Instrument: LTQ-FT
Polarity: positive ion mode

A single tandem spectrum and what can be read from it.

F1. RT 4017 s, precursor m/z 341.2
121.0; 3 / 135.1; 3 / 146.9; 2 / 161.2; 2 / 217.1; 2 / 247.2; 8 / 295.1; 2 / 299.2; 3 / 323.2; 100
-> Tentative composition C23H33O2+. The call may need more than this one scan.
